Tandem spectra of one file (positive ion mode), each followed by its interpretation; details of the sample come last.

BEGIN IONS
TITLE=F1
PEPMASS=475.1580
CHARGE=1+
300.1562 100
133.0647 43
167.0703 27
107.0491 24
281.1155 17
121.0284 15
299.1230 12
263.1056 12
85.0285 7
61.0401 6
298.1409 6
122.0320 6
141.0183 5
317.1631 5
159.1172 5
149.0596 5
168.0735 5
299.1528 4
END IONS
Composition C24H27O10+; not identified further. This scan alone may not settle the call. Observed at 3.5 min.

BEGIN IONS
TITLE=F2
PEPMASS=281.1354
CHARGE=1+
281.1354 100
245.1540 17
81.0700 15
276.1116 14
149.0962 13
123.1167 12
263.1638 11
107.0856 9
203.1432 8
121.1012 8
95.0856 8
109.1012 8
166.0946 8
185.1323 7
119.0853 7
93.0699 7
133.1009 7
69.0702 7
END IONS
Composition C13H22NaO5+; not identified further. Another ion of the same compound would help confirm this. Observed at 3.8 min.
Annotated peaks: 281.1354: C13H22NaO5+ precursor; 149.0962: C10H13O+ (C3H9NaO4 lost); 133.1009: C10H13+ (C3H9NaO5 lost); 123.1167: C9H15+ (C4H7NaO5 lost); 121.1012: C9H13+ (C4H9NaO5 lost); 119.0853: C9H11+ (C4H11NaO5 lost); 109.1012: C8H13+ (C5H9NaO5 lost); 107.0856: C8H11+ (C5H11NaO5 lost); 95.0856: C7H11+ (C6H11NaO5 lost); 93.0699: C7H9+ (C6H13NaO5 lost); 81.0700: C6H9+; 69.0702: C5H9+

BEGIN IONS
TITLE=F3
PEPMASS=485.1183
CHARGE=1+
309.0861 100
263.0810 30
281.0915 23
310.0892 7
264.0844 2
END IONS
C23H21N2O10+; most likely C23H20N2O10 as [M+H]+. No structure assigned. Observed at 3.5 min.
Annotated peaks: 309.0861: C17H13N2O4+ (C6H8O6 lost); 281.0915: C16H13N2O3+; 263.0810: C16H11N2O2+
Candidates for C23H20N2O10 [M+H]+, with the chance of each: O=C(OC1OC(C(=O)O)C(O)C(O)C1O)c1cc2c([nH]c3ccccc32)c(-c2ccc(CO)o2)n1 (in silico) 0.13; O=C(O)c1cc2c3ccccc3n(C3OC(C(=O)O)C(O)C(O)C3O)c2c(-c2ccc(CO)o2)n1 (in silico) 0.03; other 0.84

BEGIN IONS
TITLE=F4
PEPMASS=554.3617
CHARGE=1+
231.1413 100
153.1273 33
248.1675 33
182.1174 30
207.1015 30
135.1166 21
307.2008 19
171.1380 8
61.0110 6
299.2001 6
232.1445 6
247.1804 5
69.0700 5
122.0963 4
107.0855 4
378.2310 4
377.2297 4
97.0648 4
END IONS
Low-mass fragments fit 171.1380 C10H19O2+, 153.1273 C10H17O+, 135.1166 C10H15+, 69.0700 C5H9+. Formula: undetermined. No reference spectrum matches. Observed at 4.1 min.

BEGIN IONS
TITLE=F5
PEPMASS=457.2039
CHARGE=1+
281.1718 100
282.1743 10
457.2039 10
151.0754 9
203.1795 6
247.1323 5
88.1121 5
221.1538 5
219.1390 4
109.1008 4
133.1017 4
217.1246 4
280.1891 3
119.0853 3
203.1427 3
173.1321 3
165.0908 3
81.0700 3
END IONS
Tentative composition C20H34NaO10+. Observed at 3.8 min.
Annotated peaks: 457.2039: C20H34NaO10+ precursor; 281.1718: C14H26NaO4+ (C6H8O6 lost); 247.1323: C15H19O3+; 221.1538: C14H21O2+; 203.1795: C15H23+; 151.0754: C9H11O2+; 109.1008: C8H13+

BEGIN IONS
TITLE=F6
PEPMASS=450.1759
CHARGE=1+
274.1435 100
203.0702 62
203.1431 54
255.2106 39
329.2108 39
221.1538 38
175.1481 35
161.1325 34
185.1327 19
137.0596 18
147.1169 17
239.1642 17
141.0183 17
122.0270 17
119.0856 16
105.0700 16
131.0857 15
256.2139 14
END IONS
C22H28NO9+; most likely C22H27NO9 as [M+H]+. No structure assigned. This scan alone may not settle the call. Observed at 3.5 min.
Annotated peaks: 274.1435: C16H20NO3+ (C6H8O6 lost); 255.2106: C19H27+ (C3HNO9 lost); 239.1642: C14H23O3+; 221.1538: C14H21O2+; 203.1431: C14H19O+; 203.0702: C12H11O3+; 185.1327: C14H17+; 175.1481: C13H19+; 161.1325: C12H17+; 147.1169: C11H15+; 141.0183: C6H5O4+; 137.0596: C8H9O2+; 131.0857: C10H11+; 119.0856: C9H11+; 105.0700: C8H9+
Candidates for C22H27NO9 [M+H]+, with the chance of each: O=C(O)C1OC(Oc2cc(C=CC=CC(=O)N3CCCCC3)ccc2O)C(O)C(O)C1O 0.16; O=C(O)C1OC(Oc2ccc(C=CC=CC(=O)N3CCCCC3)cc2O)C(O)C(O)C1O (in silico) 0.06; other 0.78

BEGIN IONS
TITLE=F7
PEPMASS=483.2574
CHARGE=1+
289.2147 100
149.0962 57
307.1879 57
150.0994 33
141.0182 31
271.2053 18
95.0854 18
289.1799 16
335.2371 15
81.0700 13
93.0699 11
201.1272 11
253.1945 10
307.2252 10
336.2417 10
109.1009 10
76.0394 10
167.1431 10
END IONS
Mass differences fit C6H8O6 to 307.2252. Low-mass fragments fit 167.1431 C11H19O+, 149.0962 C10H13O+, 141.0182 C6H5O4+, 109.1009 C8H13+, 95.0854 C7H11+, 93.0699 C7H9+, 81.0700 C6H9+, 76.0394 C2H6NO2+. Formula: undetermined. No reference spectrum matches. Observed at 3.9 min.

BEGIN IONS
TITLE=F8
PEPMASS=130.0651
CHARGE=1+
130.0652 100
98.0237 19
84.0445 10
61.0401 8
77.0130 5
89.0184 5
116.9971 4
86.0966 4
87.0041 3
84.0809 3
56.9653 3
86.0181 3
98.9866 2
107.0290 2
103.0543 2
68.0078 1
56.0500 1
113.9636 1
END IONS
Tentative composition C9H8N+. May be an in-source fragment. Observed at 3.6 min.

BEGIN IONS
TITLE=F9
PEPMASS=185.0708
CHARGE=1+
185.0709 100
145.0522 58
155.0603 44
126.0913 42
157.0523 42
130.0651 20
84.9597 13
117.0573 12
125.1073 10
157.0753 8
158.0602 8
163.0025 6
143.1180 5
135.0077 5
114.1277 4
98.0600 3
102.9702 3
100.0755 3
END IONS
C11H9N2O+; most likely C11H8N2O as [M+H]+. No structure assigned. Observed at 3.8 min.
Annotated peaks: 158.0602: C10H8NO+ (HCN lost); 157.0753: C10H9N2+ (CO lost); 157.0523: C10H7NO+•; 155.0603: C10H7N2+ (CH2O lost); 145.0522: C9H7NO+•; 130.0651: C9H8N+ (C2HNO lost); 117.0573: C8H7N+•

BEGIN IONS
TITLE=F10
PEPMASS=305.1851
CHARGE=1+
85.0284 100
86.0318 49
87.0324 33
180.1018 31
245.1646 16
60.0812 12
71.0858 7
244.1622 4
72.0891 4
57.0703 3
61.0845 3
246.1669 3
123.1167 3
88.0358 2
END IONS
Tentative composition C17H25N2O3+. Observed at 4.0 min.
Annotated peaks: 245.1646: C15H21N2O+ (C2H4O2 lost); 180.1018: C10H14NO2+ (C7H11NO lost); 85.0284: C4H5O2+; 71.0858: C5H11+; 60.0812: C3H10N+

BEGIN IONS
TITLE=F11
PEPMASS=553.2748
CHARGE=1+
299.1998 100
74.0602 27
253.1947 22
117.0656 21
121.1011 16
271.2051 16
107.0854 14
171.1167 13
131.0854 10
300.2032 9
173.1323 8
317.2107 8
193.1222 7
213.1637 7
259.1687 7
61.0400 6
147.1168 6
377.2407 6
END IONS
Low-mass fragments fit 173.1323 C13H17+, 171.1167 C13H15+, 147.1168 C11H15+, 131.0854 C10H11+, 121.1011 C9H13+, 117.0656 C4H9N2O2+, 107.0854 C8H11+, 74.0602 C3H8NO+. Ranked ion formulas (unconfirmed): C27H41N2O10+ 0.43. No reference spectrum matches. Observed at 3.9 min.

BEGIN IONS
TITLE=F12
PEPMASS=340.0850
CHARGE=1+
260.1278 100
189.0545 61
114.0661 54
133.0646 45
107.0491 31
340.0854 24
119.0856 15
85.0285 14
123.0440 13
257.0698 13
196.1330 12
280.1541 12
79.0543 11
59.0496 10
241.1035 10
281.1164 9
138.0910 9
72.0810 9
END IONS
C15H18NO6S+; most likely C15H17NO6S as [M+H]+. No structure assigned. Observed at 3.5 min.
Annotated peaks: 340.0854: C15H18NO6S+ precursor; 260.1278: C15H18NO3+ (SO3 lost); 189.0545: C11H9O3+ (C4H9NO3S lost); 138.0910: C8H12NO+; 133.0646: C9H9O+; 123.0440: C7H7O2+; 119.0856: C9H11+; 107.0491: C7H7O+; 85.0285: C4H5O2+; 79.0543: C6H7+; 72.0810: C4H10N+; 59.0496: C3H7O+
Candidates for C15H17NO6S [M+H]+, with the chance of each: O=C(C=CC=Cc1ccc(OS(=O)(=O)O)c(O)c1)N1CCCC1 (in silico) 0.05; O=C(C=CC=Cc1ccc(O)c(OS(=O)(=O)O)c1)N1CCCC1 (in silico) 0.05; other 0.90

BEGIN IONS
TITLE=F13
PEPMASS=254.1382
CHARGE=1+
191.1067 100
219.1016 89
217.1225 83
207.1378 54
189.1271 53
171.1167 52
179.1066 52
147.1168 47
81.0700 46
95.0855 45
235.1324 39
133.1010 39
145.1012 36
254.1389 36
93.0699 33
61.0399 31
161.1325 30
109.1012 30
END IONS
Tentative composition C13H20NO4+. Another ion of the same compound would help confirm this. Observed at 3.8 min.
Annotated peaks: 254.1389: C13H20NO4+ precursor; 219.1016: C13H15O3+ (H2O + NH3 lost); 191.1067: C12H15O2+ (CH5NO2 lost); 179.1066: C11H15O2+ (C2H5NO2 lost); 161.1325: C12H17+ (CH3NO4 lost); 147.1168: C11H15+ (C2H5NO4 lost); 145.1012: C11H13+ (C2H7NO4 lost); 133.1010: C10H13+ (C3H7NO4 lost); 109.1012: C8H13+ (C5H7NO4 lost); 95.0855: C7H11+ (C6H9NO4 lost); 93.0699: C7H9+ (C6H11NO4 lost); 81.0700: C6H9+ (C7H11NO4 lost)

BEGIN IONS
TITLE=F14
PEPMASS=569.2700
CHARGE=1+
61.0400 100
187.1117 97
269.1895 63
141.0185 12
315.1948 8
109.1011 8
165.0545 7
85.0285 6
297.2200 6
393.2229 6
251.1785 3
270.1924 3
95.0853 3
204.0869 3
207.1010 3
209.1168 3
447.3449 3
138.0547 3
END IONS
Low-mass fragments fit 141.0185 C6H5O4+, 109.1011 C8H13+, 85.0285 C4H5O2+. Ranked ion formulas (unconfirmed): C27H41N2O11+ 0.32. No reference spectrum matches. Observed at 3.9 min.

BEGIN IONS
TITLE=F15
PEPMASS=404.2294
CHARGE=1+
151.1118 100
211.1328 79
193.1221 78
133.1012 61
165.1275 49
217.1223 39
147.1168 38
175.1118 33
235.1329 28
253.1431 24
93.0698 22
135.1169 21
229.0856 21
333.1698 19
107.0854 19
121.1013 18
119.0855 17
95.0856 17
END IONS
Low-mass fragments fit 165.1275 C11H17O+, 151.1118 C10H15O+, 147.1168 C11H15+, 135.1169 C10H15+, 133.1012 C10H13+, 121.1013 C9H13+, 119.0855 C9H11+, 107.0854 C8H11+, 95.0856 C7H11+, 93.0698 C7H9+. Formula: undetermined. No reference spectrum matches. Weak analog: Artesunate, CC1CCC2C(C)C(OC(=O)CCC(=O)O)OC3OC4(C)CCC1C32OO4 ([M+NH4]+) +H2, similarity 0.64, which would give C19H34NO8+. Observed at 4.1 min.

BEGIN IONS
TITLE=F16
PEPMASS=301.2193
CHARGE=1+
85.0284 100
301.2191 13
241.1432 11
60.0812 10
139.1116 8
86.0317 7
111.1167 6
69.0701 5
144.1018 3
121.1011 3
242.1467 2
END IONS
Low-mass fragments fit 139.1116 C9H15O+, 111.1167 C8H15+, 85.0284 C4H5O2+, 69.0701 C5H9+, 60.0812 C3H10N+. Ranked ion formulas (unconfirmed): C17H33O2S+ 0.38. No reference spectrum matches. Observed at 3.8 min.

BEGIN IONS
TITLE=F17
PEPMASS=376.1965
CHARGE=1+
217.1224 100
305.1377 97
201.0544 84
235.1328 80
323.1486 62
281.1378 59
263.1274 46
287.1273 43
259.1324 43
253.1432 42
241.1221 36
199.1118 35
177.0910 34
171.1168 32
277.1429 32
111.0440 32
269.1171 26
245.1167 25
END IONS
Low-mass fragments fit 171.1168 C13H15+, 111.0440 C6H7O2+. Formula: undetermined. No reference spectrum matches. Observed at 3.7 min.

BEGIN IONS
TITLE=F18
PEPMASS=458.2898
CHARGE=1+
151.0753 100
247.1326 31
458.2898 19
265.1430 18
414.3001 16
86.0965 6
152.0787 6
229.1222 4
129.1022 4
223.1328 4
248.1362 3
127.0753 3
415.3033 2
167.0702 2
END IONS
Tentative composition C27H40NO5+. Observed at 3.6 min.
Annotated peaks: 458.2898: C27H40NO5+ precursor; 414.3001: C26H40NO3+ (CO2 lost); 265.1430: C15H21O4+ (C12H19NO lost); 247.1326: C15H19O3+; 229.1222: C15H17O2+; 151.0753: C9H11O2+; 86.0965: C5H12N+

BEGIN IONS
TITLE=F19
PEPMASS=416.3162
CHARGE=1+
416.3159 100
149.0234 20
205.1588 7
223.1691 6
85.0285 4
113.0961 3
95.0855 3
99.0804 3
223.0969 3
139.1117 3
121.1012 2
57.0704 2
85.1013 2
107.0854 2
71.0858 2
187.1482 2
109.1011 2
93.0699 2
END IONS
Ranked ion formulas (unconfirmed): C26H42NO3+ 0.71. If C26H42NO3+: assigned ions: 223.1691 C14H23O2+, 205.1588 C14H21O+, 187.1482 C14H19+, 149.0234 C8H5O3+, 139.1117 C9H15O+, 121.1012 C9H13+, 113.0961 C7H13O+, 109.1011 C8H13+, 107.0854 C8H11+, 99.0804 C6H11O+, 95.0855 C7H11+, 93.0699 C7H9+, 85.1013 C6H13+, 85.0285 C4H5O2+, 71.0858 C5H11+, 57.0704 C4H9+. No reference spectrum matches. Observed at 3.7 min.

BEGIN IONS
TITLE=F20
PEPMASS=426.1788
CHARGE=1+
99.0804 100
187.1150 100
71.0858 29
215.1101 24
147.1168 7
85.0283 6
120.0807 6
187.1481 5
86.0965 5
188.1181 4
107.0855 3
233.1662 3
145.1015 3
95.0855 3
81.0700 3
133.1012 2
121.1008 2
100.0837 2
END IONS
Low-mass fragments fit 147.1168 C11H15+, 120.0807 C8H10N+, 99.0804 C6H11O+, 85.0283 C4H5O2+, 71.0858 C5H11+. Ranked ion formulas (unconfirmed): C17H32NO9S+ 0.46. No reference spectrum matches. Observed at 4.1 min.

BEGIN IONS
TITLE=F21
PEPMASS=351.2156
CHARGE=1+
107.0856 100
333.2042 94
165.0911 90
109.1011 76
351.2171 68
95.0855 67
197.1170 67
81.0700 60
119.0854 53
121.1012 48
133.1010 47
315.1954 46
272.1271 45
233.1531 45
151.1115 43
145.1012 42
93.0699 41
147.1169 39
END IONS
C20H31O5+; most likely C20H30O5 as [M+H]+. No structure assigned. Observed at 4.1 min.
Annotated peaks: 351.2171: C20H31O5+ precursor; 315.1954: C20H27O3+ (2 H2O lost); 233.1531: C15H21O2+ (C5H10O3 lost); 197.1170: C11H17O3+ (C9H14O2 lost); 165.0911: C10H13O2+ (C10H18O3 lost); 151.1115: C10H15O+; 147.1169: C11H15+; 145.1012: C11H13+; 133.1010: C10H13+; 121.1012: C9H13+; 119.0854: C9H11+; 109.1011: C8H13+; 107.0856: C8H11+; 95.0855: C7H11+; 93.0699: C7H9+; 81.0700: C6H9+

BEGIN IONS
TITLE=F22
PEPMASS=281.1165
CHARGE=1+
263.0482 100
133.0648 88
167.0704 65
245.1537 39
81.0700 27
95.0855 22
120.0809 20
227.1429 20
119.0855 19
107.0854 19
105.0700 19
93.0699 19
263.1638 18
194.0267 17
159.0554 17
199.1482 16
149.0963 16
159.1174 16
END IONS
Low-mass fragments fit 159.1174 C12H15+, 149.0963 C10H13O+, 120.0809 C8H10N+, 119.0855 C9H11+, 107.0854 C8H11+, 105.0700 C8H9+, 95.0855 C7H11+, 93.0699 C7H9+, 81.0700 C6H9+. Formula: undetermined. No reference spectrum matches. Observed at 3.5 min.

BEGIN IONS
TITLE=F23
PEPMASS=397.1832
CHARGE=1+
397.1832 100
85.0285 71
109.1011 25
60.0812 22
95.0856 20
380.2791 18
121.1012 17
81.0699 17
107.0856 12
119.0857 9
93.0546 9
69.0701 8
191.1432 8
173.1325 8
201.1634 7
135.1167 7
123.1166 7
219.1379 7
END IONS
C18H30NaO8+; most likely C18H30O8 as [M+Na]+. No structure assigned. Observed at 4.1 min.
Annotated peaks: 397.1832: C18H30NaO8+ precursor; 219.1379: C14H19O2+ (C4H11NaO6 lost); 201.1634: C15H21+ (C3H9NaO8 lost); 191.1432: C13H19O+; 173.1325: C13H17+; 135.1167: C10H15+; 123.1166: C9H15+; 121.1012: C9H13+; 119.0857: C9H11+; 109.1011: C8H13+; 107.0856: C8H11+; 95.0856: C7H11+; 93.0546: C3H9O3+; 85.0285: C4H5O2+; 81.0699: C6H9+; 69.0701: C5H9+

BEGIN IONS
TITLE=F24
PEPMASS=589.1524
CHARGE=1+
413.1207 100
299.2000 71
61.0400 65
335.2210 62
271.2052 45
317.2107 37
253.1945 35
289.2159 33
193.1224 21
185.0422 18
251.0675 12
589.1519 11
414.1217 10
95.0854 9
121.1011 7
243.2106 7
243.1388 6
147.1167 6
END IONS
[M+Na]+ of C26H30O14; a weak lead is O=C(O)C1OC(Oc2ccc(C=Cc3cc(O)cc(OC4OC(CO)C(O)C(O)C4O)c3)cc2)C(O)C(O)C1O or something close to it. Observed at 3.6 min.
Annotated peaks: 589.1519: C26H30NaO14+ precursor; 413.1207: C20H22NaO8+ (C6H8O6 lost); 299.2000: C20H27O2+; 271.2052: C19H27O+; 253.1945: C19H25+; 251.0675: C14H12NaO3+; 243.2106: C18H27+; 243.1388: C16H19O2+; 193.1224: C12H17O2+; 185.0422: C6H10NaO5+; 147.1167: C11H15+; 121.1011: C9H13+; 95.0854: C7H11+

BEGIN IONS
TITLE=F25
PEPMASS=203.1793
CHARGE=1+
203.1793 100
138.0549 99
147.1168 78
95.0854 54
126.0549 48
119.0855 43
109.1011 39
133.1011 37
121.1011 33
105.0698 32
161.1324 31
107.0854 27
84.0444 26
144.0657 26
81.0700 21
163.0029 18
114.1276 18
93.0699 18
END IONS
Composition C15H23+; not identified further. Observed at 4.1 min.
Annotated peaks: 203.1793: C15H23+ precursor; 161.1324: C12H17+ (C3H6 lost); 147.1168: C11H15+ (C4H8 lost); 133.1011: C10H13+ (C5H10 lost); 121.1011: C9H13+ (C6H10 lost); 119.0855: C9H11+ (C6H12 lost); 109.1011: C8H13+ (C7H10 lost); 107.0854: C8H11+ (C7H12 lost); 105.0698: C8H9+ (C7H14 lost); 95.0854: C7H11+ (C8H12 lost); 93.0699: C7H9+ (C8H14 lost); 81.0700: C6H9+ (C9H14 lost)

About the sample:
Organism: Homo sapiens
Acquired on: Q Exactive
Preparation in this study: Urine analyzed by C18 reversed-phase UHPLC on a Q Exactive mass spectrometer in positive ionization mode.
Sample: clinical group: healthy; method: C18 RP-UHPLC positive mode, Q Exactive; material: urine
Data set: SEED Grants - - Urine
Tags: GNPS, Urine, SEED Grants, Metabolomics
MassIVE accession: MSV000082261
